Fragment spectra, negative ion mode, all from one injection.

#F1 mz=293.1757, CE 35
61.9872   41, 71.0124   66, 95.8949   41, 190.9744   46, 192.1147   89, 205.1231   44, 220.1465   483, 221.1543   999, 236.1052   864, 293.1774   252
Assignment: Ion formula probably C17H25O4-. This spectrum alone may not be enough to confirm it. Observed at 9.2 min.

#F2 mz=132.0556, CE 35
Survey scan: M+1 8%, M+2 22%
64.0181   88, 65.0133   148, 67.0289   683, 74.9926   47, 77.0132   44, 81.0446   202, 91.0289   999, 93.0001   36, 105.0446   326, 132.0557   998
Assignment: Ion formula probably C7H6N3-. This spectrum alone may not be enough to confirm it. (p = 0.61). Observed at 8.7 min.
Peaks:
- 132.0557 C7H6N3- precursor
- 105.0446 C6H5N2-
- 91.0289 C5H3N2-
- 77.0132 C4HN2-
- 67.0289 C3H3N2-
- 65.0133 C3HN2-
- 64.0181 C4H2N-

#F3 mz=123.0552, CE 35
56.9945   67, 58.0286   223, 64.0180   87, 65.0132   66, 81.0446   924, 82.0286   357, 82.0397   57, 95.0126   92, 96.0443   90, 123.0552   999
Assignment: Ion C6H7N2O-, likely [M-H]- of C6H8N2O; structure open. This scan alone may not settle the call. (p = 0.78). Observed at 9.4 min.
Peaks:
- 123.0552 C6H7N2O- precursor
- 96.0443 C5H6NO-
- 82.0286 C4H4NO-
- 81.0446 C4H5N2-
- 65.0132 C3HN2-
- 64.0180 C4H2N-
- 58.0286 C2H4NO-

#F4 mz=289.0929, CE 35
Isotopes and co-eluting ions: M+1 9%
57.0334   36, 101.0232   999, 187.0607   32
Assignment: By mass alone: 101.0232 C4H5O3-. Formula candidates: C12H17O8- (score 0.88, explains 86%). If right, neutral C12H18O8, [M-H]-. Observed at 9.3 min.

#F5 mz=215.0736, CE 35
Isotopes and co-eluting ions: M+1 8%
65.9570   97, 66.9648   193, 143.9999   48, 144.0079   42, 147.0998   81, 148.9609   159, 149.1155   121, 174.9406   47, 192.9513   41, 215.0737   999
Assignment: No annotation. Observed at 9.4 min.

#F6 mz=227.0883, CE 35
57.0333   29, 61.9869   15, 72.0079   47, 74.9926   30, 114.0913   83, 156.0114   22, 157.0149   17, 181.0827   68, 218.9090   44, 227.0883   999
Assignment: By mass alone: 57.0333 C3H5O-. Observed at 9.8 min.

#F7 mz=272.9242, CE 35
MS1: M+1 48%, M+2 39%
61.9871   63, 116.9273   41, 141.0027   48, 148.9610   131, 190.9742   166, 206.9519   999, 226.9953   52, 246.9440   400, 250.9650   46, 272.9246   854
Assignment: Likely inorganic or metal-containing ion. (p = 0.80). Observed at 9.6 min.

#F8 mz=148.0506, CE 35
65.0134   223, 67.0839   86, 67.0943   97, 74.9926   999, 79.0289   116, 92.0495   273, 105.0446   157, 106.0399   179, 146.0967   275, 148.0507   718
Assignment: Neutral losses: C2H2O to 106.0399, HNCO to 105.0446. By mass alone: 105.0446 C6H5N2-, 92.0495 C6H6N-, 79.0289 C4H3N2-. Observed at 8.9 min.

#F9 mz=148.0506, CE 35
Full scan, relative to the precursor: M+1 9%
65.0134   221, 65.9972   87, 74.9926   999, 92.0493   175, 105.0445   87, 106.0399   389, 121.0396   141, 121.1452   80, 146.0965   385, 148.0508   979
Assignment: Neutral losses: HCN to 121.0396, C2H2O to 106.0399. By mass alone: 105.0445 C6H5N2-, 92.0493 C6H6N-. Observed at 9.3 min.

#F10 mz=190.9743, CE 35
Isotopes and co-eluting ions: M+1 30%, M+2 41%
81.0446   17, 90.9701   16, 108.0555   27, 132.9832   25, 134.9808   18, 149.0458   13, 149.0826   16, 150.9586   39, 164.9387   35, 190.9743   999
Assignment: Likely inorganic or metal-containing ion. This scan alone may not settle the call. (p = 0.78). Observed at 8.7 min.

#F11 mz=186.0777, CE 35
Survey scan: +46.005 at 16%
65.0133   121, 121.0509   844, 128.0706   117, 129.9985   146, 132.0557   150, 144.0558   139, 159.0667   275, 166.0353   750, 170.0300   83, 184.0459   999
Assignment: Ion formula probably C9H8N5-. This spectrum alone may not be enough to confirm it. Observed at 9.2 min.

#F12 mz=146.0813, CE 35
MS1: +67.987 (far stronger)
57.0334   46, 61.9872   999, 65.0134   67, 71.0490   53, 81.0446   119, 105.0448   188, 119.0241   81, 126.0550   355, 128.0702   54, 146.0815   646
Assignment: Formula candidates: C6H12NO3- (score 0.92, explains 57%). Under C6H12NO3-: fragments: 128.0702 C6H10NO2-, 71.0490 C4H7O-, 57.0334 C3H5O-. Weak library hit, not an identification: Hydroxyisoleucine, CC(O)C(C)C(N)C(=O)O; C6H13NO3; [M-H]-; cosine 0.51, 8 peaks. Observed at 9.2 min.

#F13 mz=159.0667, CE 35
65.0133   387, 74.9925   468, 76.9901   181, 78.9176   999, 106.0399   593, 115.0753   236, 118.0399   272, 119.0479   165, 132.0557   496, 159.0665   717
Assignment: Ion formula probably C8H7N4-. This scan alone may not settle the call. Observed at 9.2 min.

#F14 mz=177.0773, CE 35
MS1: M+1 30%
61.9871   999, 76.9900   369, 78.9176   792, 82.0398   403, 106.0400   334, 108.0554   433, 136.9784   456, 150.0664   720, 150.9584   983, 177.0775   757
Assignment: By mass alone: 82.0398 C3H4N3-. Observed at 9.6 min.

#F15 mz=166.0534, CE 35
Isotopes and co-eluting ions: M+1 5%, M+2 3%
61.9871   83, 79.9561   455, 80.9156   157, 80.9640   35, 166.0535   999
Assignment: Likely inorganic or metal-containing ion. (p = 0.80). Observed at 9.1 min.

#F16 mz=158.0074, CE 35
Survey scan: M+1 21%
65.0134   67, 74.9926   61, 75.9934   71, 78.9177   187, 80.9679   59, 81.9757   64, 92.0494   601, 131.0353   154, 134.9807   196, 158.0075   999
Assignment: No confident match or formula. Observed at 9.1 min.

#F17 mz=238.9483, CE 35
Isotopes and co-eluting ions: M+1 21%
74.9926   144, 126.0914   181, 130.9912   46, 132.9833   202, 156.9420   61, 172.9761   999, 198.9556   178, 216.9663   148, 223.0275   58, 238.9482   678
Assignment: Likely inorganic or metal-containing ion. (p = 0.80). Observed at 9.6 min.

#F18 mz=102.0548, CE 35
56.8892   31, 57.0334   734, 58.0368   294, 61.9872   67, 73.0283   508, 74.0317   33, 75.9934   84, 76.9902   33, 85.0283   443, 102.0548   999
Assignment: Ion C4H8NO2-, likely [M-H]- of C4H9NO2; structure open. (p = 0.85) The spectrum may be mixed. Observed at 8.8 min.
Peaks:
- 102.0548 C4H8NO2- precursor
- 85.0283 C4H5O2-
- 73.0283 C3H5O2-
- 57.0334 C3H5O-
Possible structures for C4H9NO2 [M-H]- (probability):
- 3-aminoisobutanoic acid, CC(CN)C(=O)O 14%
- something else 86%

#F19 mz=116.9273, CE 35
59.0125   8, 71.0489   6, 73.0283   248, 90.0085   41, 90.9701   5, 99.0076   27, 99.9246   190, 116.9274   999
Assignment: Unassigned. Observed at 9.0 min.

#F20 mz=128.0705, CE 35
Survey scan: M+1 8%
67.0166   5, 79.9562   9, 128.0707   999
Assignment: Ion formula probably C6H10NO2-. Another ion of the same compound would help confirm this. Observed at 9.2 min.

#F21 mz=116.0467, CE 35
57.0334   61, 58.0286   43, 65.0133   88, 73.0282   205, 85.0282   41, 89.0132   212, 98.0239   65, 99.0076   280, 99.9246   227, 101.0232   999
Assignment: Ion formula probably C3H6N3O2-. (p = 0.57) The spectrum may be mixed. Observed at 9.3 min.
Peaks:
- 58.0286 C2H4NO-

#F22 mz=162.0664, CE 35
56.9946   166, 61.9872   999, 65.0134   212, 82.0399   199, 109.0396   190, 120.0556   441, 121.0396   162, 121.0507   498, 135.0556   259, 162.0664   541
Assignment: Neutral losses: C2H2O to 120.0556. By mass alone: 109.0396 C5H5N2O-. Observed at 9.7 min.

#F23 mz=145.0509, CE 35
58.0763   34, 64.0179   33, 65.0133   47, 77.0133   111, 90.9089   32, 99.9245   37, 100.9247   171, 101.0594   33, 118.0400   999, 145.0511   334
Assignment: Ion C7H5N4-, likely [M-H]- of C7H6N4; structure open. (p = 0.78). Observed at 9.4 min.
Peaks:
- 145.0511 C7H5N4- precursor
- 118.0400 C6H4N3-
- 77.0133 C4HN2-
- 65.0133 C3HN2-

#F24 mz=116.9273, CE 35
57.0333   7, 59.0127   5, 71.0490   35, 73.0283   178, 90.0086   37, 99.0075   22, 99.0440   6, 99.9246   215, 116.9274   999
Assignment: No annotation. The spectrum may be mixed. Observed at 9.8 min.

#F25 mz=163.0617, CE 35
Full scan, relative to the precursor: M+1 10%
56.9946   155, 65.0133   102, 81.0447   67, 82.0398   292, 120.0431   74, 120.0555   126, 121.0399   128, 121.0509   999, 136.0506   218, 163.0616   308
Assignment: Ion formula probably C7H7N4O-. Another ion of the same compound would help confirm this. (p = 0.54). Observed at 9.5 min.
Peaks:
- 163.0616 C7H7N4O- precursor
- 136.0506 C6H6N3O-
- 121.0509 C5H5N4-
- 121.0399 C6H5N2O-
- 120.0555 C6H6N3-
- 82.0398 C3H4N3-
- 81.0447 C4H5N2-
- 65.0133 C3HN2-

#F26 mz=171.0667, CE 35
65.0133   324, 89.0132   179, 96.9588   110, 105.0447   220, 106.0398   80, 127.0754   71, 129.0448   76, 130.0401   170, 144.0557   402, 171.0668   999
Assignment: Ion formula probably C9H7N4-. This spectrum alone may not be enough to confirm it. (p = 0.80). Observed at 9.8 min.
Peaks:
- 171.0668 C9H7N4- precursor
- 144.0557 C8H6N3-
- 130.0401 C7H4N3-
- 129.0448 C8H5N2-
- 106.0398 C5H4N3-
- 105.0447 C6H5N2-
- 65.0133 C3HN2-

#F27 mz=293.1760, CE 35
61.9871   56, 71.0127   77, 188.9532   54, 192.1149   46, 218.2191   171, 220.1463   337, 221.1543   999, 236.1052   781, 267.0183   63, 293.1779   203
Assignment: Ion C14H29O4S-, likely [M-H]- of C14H30O4S; structure open. Class: Organic sulfuric acids and derivatives. (p = 0.88). Observed at 8.9 min.
Peaks:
- 293.1779 C14H29O4S- precursor
- 221.1543 C11H25O2S-
- 71.0127 C3H3O2-
Possible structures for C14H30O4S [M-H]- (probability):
- Myristyl sulfate, CCCCCCCCCCCCCCOS(=O)(=O)O 30%
- something else 70%

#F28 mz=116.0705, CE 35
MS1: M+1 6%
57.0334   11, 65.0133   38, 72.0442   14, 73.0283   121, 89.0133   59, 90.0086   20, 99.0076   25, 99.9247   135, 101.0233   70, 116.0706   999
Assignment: Ion C5H10NO2-, likely [M-H]- of C5H11NO2; structure open. Observed at 9.1 min.

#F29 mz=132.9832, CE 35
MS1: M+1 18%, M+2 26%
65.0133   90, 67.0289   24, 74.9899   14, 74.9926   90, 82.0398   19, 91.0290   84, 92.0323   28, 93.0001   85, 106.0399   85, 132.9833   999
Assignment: Not annotated. Observed at 8.7 min.

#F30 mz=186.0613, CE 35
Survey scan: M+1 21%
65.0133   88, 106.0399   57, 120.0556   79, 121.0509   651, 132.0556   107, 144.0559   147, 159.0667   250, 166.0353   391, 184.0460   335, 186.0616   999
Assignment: No confident match or formula. Observed at 9.1 min.

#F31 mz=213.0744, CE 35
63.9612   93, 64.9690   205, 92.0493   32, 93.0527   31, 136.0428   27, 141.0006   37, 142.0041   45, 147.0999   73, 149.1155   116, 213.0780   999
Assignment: By mass alone: 92.0493 C6H6N-. The spectrum may be mixed. Observed at 9.3 min.

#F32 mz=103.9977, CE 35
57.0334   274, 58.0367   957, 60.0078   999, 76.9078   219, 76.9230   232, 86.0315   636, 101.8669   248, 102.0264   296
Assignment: Neutral losses: CO2 to 60.0078. Observed at 9.7 min.

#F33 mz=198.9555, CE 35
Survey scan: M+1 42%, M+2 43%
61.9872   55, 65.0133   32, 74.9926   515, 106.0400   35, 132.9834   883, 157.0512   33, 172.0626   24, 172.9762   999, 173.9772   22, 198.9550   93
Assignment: Likely inorganic or metal-containing ion. (p = 0.80). Observed at 9.6 min.

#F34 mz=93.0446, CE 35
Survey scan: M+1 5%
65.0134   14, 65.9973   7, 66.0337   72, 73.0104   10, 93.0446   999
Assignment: Ion C5H5N2-, likely [M-H]- of C5H6N2; structure open. (p = 0.87). Observed at 8.9 min.
Peaks:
- 93.0446 C5H5N2- precursor
- 66.0337 C4H4N-
- 65.0134 C3HN2-

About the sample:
MS platform: Q Exactive
Run details: run type: standard; method: HILIC negative mode DDA; material: standard mix of compounds in water; chromatography: HILIC; SeQuant ZIC- pHILIC (150 x 2.1mm,5um); sample source: Standards
Data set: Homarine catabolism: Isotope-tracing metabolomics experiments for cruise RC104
